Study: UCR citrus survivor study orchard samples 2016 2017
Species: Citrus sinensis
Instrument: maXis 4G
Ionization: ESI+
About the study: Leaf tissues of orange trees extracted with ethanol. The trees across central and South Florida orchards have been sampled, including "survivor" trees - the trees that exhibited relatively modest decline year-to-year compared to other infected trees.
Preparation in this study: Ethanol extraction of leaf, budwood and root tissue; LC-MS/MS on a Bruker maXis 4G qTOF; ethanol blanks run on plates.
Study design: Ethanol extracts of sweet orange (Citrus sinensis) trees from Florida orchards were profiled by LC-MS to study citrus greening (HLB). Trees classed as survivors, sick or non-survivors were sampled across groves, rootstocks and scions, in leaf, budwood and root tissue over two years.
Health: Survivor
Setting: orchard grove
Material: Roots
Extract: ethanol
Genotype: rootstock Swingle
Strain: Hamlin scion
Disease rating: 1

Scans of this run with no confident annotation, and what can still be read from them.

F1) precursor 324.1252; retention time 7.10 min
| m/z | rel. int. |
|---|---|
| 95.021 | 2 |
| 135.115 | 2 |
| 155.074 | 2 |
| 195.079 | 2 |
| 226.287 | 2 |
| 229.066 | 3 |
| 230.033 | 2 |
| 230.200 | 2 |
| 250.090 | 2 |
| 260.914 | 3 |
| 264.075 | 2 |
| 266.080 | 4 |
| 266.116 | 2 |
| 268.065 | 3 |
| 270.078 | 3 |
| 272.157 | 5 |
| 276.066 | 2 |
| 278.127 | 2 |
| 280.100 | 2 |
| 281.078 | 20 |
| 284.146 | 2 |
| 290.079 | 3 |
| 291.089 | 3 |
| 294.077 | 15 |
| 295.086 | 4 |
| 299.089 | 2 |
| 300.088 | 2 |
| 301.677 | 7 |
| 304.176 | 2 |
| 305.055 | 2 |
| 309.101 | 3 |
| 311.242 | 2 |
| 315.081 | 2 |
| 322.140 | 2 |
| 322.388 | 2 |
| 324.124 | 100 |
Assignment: Tentative composition C19H18NO4+. This scan alone may not settle the call.
Fragment ions: 195.079 = C14H11O+ | 229.066 = C17H9O+ (loss of C2H9NO3) | 266.080 = C16H12NO3+ (loss of C3H6O) | 266.116 = C17H16NO2+ (loss of C2H2O2) | 270.078 = C15H12NO4+ (loss of C4H6) | 276.066 = C17H10NO3+ (loss of C2H8O) | 281.078 = C17H13O4+ (loss of C2H5N) | 290.079 = C18H12NO3+ (loss of CH6O) | 294.077 = C17H12NO4+ (loss of C2H6) | 324.124 = C19H18NO4+ (precursor)

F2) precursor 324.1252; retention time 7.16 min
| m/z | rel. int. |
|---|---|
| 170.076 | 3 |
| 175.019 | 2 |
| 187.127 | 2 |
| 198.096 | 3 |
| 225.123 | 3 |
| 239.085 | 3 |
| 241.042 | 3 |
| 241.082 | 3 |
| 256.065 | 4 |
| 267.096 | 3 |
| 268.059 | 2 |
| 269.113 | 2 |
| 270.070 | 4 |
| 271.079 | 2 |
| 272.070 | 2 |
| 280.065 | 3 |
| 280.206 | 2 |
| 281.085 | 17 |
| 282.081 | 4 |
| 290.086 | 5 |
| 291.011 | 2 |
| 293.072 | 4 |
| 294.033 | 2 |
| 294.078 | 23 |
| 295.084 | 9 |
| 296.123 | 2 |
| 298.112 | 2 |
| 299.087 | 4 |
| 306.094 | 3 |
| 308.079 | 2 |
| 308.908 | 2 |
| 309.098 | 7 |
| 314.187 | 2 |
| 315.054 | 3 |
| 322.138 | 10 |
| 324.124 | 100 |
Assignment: Ion formula C19H18NO4+; adduct and structure open. This scan alone may not settle the call.

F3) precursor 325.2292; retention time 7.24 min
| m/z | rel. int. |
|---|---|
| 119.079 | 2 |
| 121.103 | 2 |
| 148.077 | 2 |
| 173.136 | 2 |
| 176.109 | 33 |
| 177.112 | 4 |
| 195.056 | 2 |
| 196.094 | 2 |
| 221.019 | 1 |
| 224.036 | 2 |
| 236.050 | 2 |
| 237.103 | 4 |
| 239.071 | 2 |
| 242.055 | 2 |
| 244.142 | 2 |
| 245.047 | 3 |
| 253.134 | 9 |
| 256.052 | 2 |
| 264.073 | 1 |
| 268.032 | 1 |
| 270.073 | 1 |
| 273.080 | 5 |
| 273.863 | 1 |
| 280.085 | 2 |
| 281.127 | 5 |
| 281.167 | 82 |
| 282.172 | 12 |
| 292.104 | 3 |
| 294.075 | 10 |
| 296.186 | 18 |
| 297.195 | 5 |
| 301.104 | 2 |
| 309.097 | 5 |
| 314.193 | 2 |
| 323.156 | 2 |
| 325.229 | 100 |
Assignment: Tentative composition C21H29N2O+. This scan alone may not settle the call.
Fragment ions: 253.134 = C16H17N2O+ (loss of C5H12) | 281.167 = C18H21N2O+ (loss of C3H8) | 297.195 = C19H25N2O+ (loss of C2H4) | 325.229 = C21H29N2O+ (precursor)

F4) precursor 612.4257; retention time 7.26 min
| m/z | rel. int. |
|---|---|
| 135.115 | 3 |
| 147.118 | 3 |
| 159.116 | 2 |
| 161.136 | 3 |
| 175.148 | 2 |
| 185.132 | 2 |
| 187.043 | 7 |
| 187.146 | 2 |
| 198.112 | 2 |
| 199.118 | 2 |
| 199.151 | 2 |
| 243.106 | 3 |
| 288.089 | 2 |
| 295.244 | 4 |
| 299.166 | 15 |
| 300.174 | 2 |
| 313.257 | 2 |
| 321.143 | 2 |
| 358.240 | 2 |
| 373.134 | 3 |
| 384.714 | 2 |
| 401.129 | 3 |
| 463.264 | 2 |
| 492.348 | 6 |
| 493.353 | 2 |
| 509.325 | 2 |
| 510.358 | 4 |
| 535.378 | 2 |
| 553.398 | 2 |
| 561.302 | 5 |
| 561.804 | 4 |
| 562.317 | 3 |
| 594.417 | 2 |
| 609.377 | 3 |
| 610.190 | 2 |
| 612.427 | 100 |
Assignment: Tentative composition C37H58NO6+.
Fragment ions: 135.115 = C10H15+ | 147.118 = C11H15+ | 159.116 = C12H15+ | 175.148 = C13H19+ | 185.132 = C14H17+ | 187.146 = C14H19+ | 198.112 = C10H16NO3+ | 295.244 = C22H31+ | 299.166 = C19H23O3+ | 300.174 = C22H22N+ | 358.240 = C22H32NO3+ | 492.348 = C32H46NO3+ | 509.325 = C32H45O5+ | 510.358 = C32H48NO4+ | 535.378 = C35H51O4+ (loss of C2H7NO2) | 594.417 = C37H56NO5+ (loss of H2O) | 612.427 = C37H58NO6+ (precursor)

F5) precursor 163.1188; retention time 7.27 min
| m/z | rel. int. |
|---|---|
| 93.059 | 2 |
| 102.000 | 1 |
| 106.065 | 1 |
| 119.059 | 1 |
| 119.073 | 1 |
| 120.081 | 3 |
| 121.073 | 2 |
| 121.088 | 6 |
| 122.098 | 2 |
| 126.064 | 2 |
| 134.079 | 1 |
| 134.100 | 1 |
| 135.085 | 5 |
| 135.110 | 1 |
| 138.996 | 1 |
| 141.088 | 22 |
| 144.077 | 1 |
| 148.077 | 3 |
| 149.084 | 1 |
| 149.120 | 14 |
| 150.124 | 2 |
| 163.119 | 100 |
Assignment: Unknown.

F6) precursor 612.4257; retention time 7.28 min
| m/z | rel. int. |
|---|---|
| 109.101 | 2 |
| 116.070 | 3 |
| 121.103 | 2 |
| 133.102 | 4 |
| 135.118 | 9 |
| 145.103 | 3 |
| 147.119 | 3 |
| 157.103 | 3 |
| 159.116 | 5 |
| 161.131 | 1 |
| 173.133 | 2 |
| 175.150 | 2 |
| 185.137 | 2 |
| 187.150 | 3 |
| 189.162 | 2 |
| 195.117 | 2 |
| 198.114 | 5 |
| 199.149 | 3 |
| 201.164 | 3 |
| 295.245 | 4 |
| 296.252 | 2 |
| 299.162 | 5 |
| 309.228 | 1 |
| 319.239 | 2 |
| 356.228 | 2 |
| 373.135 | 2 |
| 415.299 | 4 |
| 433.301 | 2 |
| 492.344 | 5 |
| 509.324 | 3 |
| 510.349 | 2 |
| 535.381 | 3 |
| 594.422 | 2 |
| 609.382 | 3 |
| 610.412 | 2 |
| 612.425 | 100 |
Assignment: Tentative composition C37H58NO6+.
Fragment ions: 109.101 = C8H13+ | 116.070 = C5H10NO2+ | 133.102 = C10H13+ | 135.118 = C10H15+ | 159.116 = C12H15+ | 161.131 = C12H17+ | 173.133 = C13H17+ | 189.162 = C14H21+ | 195.117 = C15H15+ | 198.114 = C10H16NO3+ | 199.149 = C15H19+ | 201.164 = C15H21+ | 299.162 = C19H23O3+ | 309.228 = C15H33O6+ | 319.239 = C24H31+ | 492.344 = C32H46NO3+ | 509.324 = C32H45O5+ | 535.381 = C35H51O4+ (loss of C2H7NO2) | 612.425 = C37H58NO6+ (precursor)

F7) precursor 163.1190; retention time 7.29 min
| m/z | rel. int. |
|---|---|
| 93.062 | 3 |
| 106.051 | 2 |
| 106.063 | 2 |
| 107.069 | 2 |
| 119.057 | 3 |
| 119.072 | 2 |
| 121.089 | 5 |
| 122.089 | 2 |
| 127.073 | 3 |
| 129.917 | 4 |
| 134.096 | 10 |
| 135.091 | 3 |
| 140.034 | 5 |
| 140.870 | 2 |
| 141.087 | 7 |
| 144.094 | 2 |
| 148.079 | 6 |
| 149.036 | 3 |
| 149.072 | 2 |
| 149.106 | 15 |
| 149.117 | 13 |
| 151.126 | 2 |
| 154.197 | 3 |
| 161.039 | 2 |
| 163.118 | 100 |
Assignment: Low-mass fragments fit 149.117 C7H17O3+, 107.069 C4H11O3+.

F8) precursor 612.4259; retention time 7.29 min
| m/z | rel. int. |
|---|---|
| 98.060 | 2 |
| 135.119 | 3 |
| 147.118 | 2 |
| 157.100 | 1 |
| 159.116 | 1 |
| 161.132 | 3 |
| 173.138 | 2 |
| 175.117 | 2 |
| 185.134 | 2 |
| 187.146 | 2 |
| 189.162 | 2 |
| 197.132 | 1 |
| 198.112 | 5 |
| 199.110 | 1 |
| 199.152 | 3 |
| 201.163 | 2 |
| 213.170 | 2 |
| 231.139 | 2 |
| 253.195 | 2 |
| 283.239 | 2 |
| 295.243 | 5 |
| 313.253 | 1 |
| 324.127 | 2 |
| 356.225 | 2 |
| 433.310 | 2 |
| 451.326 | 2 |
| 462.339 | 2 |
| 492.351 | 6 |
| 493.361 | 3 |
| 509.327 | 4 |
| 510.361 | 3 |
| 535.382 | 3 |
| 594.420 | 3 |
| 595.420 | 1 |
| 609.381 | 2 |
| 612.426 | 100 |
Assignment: Tentative composition C37H58NO6+. This scan alone may not settle the call.
Fragment ions: 98.060 = C5H8NO+ | 157.100 = C12H13+ | 159.116 = C12H15+ | 161.132 = C12H17+ | 187.146 = C14H19+ | 189.162 = C14H21+ | 197.132 = C15H17+ | 198.112 = C10H16NO3+ | 199.110 = C14H15O+ | 201.163 = C15H21+ | 231.139 = C15H19O2+ | 253.195 = C19H25+ | 295.243 = C22H31+ | 313.253 = C22H33O+ | 433.310 = C30H41O2+ | 462.339 = C31H44NO2+ | 509.327 = C32H45O5+ | 510.361 = C32H48NO4+ | 535.382 = C35H51O4+ (loss of C2H7NO2) | 594.420 = C37H56NO5+ (loss of H2O) | 612.426 = C37H58NO6+ (precursor)

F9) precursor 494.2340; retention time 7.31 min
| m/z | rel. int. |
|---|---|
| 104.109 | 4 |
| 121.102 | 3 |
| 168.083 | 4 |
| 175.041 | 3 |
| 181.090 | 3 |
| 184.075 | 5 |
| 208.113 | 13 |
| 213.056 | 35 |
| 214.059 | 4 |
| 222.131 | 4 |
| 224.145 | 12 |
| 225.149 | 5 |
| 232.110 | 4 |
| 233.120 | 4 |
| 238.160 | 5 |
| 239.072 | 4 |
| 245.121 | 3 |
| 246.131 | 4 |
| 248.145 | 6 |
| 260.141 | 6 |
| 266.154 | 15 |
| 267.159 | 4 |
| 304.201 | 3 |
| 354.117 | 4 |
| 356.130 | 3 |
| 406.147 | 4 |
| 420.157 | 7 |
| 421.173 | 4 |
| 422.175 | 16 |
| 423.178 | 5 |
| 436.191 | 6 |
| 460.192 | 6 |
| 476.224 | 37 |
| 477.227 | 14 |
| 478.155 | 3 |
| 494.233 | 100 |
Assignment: Tentative composition C32H32NO4+.
Fragment ions: 121.102 = C9H13+ | 184.075 = C12H10NO+ | 208.113 = C15H14N+ | 213.056 = C13H9O3+ | 224.145 = C16H18N+ | 232.110 = C17H14N+ | 238.160 = C17H20N+ | 248.145 = C18H18N+ | 260.141 = C19H18N+ | 266.154 = C18H20NO+ | 356.130 = C23H18NO3+ | 406.147 = C27H20NO3+ (loss of C5H12O) | 420.157 = C28H22NO3+ (loss of C4H10O) | 422.175 = C28H24NO3+ (loss of C4H8O) | 436.191 = C29H26NO3+ (loss of C3H6O) | 460.192 = C31H26NO3+ (loss of CH6O) | 476.224 = C32H30NO3+ (loss of H2O) | 494.233 = C32H32NO4+ (precursor)

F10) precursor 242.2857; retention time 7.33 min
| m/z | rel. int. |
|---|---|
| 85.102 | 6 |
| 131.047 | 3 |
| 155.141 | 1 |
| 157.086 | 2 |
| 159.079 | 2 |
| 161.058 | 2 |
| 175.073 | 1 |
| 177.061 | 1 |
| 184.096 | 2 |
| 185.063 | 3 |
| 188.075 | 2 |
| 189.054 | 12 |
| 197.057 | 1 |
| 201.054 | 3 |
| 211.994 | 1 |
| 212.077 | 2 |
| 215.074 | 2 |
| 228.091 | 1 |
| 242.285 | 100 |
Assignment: Ion formula C16H36N+; adduct and structure open. This scan alone may not settle the call.

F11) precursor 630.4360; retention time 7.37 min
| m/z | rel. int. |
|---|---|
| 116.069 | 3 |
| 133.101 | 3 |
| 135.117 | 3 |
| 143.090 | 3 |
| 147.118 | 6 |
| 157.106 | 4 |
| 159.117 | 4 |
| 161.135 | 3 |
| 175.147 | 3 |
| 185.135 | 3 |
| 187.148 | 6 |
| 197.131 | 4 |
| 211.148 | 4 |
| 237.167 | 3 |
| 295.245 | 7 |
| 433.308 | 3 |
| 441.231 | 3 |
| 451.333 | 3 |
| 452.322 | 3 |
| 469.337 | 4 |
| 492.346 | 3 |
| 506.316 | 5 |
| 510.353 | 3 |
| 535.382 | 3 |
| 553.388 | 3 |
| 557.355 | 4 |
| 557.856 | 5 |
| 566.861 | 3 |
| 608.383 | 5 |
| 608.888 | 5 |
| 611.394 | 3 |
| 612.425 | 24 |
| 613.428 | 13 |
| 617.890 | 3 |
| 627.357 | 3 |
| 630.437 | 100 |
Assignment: Tentative composition C37H60NO7+. This ion alone may not settle the call.
Fragment ions: 133.101 = C10H13+ | 135.117 = C10H15+ | 147.118 = C11H15+ | 159.117 = C12H15+ | 175.147 = C13H19+ | 187.148 = C14H19+ | 197.131 = C15H17+ | 211.148 = C16H19+ | 237.167 = C11H25O5+ | 451.333 = C34H43+ | 553.388 = C35H53O5+ (loss of C2H7NO2) | 612.425 = C37H58NO6+ (loss of H2O) | 630.437 = C37H60NO7+ (precursor)

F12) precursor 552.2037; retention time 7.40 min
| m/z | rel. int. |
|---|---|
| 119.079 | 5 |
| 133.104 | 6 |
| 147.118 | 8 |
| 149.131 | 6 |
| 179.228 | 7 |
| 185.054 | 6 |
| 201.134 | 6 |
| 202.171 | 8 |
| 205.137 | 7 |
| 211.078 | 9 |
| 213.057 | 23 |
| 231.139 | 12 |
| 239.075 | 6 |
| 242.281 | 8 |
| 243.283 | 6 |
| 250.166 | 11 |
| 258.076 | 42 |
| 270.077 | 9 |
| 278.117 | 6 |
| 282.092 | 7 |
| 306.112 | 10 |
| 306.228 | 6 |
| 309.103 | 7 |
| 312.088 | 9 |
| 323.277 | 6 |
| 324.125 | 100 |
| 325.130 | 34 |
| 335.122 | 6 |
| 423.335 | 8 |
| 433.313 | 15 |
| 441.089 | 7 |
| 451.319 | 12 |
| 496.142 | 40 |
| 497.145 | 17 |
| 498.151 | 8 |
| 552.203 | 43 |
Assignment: Neutral losses: C4H8 to 496.142. Low-mass fragments fit 147.118 C11H15+. Candidate ion formulas, none certain: C33H30NO7+, score 0.14.

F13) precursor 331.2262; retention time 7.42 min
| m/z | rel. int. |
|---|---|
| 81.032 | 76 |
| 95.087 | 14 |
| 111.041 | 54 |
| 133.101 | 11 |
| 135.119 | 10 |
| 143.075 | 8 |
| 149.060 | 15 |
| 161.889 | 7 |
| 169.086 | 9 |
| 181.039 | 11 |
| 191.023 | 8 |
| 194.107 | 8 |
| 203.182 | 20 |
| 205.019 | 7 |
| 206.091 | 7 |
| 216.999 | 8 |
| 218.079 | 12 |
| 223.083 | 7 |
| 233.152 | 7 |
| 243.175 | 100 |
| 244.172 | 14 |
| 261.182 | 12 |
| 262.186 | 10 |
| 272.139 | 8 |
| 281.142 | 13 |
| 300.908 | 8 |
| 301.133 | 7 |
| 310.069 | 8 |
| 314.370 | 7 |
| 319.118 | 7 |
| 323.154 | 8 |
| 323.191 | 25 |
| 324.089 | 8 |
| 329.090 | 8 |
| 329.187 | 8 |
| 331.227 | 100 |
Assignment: Tentative composition C21H31O3+.
Fragment ions: 81.032 = C5H5O+ | 95.087 = C7H11+ | 133.101 = C10H13+ | 149.060 = C9H9O2+ | 169.086 = C9H13O3+ | 233.152 = C15H21O2+ (loss of C6H10O) | 243.175 = C17H23O+ (loss of C4H8O2) | 261.182 = C17H25O2+ (loss of C4H6O) | 331.227 = C21H31O3+ (precursor)

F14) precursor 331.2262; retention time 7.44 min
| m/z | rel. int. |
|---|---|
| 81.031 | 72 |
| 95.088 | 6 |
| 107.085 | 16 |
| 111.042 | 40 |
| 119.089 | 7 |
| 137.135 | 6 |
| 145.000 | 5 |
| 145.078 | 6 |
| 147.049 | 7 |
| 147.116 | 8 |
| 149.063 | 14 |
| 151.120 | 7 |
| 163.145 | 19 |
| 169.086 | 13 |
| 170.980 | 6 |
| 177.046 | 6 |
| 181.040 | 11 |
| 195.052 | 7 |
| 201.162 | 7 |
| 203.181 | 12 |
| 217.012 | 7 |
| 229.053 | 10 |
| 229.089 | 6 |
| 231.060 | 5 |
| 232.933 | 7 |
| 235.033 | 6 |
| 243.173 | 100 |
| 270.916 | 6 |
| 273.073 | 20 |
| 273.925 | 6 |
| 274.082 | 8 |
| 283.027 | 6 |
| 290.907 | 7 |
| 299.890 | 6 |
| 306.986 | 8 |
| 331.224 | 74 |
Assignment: Tentative composition C21H31O3+.
Candidates for C21H30O3 [M+H]+, with the chance of each: C=C1OC2CC(C)C(O)(CCc3ccoc3)C3(C)CCCC1(C)C23: 0.04 | CC1CC2CC(=O)C3(C)CCCC(C)(C23)C1(O)CCc1ccoc1: 0.04 | COC(=O)C1C=CC2C(C)(C)CCCC2(C)C1CCc1ccoc1: 0.03 | other: 0.89
Fragment ions: 107.085 = C8H11+ | 111.042 = C6H7O2+ | 147.116 = C11H15+ | 169.086 = C9H13O3+ | 201.162 = C15H21+ | 243.173 = C17H23O+ (loss of C4H8O2) | 331.224 = C21H31O3+ (precursor)

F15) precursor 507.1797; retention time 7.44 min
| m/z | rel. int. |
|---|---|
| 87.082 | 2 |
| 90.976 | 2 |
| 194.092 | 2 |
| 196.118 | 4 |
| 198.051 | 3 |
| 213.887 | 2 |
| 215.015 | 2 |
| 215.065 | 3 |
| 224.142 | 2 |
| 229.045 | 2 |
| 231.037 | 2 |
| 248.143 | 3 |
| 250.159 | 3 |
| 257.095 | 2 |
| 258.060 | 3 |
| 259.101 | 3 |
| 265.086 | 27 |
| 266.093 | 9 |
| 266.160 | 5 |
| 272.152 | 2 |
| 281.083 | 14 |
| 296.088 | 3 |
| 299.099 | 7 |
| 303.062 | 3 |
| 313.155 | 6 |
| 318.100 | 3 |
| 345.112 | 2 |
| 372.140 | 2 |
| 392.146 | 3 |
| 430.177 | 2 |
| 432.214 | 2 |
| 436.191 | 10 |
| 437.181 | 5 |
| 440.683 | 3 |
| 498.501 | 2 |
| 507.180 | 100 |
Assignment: Tentative composition C30H28NaO6+. This ion alone may not settle the call.

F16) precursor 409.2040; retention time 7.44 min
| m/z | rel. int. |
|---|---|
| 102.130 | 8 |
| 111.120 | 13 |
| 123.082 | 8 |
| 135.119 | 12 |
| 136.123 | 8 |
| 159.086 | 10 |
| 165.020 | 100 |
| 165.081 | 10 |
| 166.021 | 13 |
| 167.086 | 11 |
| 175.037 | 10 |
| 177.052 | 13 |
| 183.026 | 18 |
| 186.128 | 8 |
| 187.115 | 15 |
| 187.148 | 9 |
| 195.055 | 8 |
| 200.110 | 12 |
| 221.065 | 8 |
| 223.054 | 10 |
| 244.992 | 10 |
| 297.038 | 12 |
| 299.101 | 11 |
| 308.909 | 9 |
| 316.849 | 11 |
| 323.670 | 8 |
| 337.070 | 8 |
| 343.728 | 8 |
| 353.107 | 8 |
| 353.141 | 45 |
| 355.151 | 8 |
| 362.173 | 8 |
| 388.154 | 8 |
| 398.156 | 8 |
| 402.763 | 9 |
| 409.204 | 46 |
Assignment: Ion formula C25H29O5+; adduct and structure open. This scan alone may not settle the call.
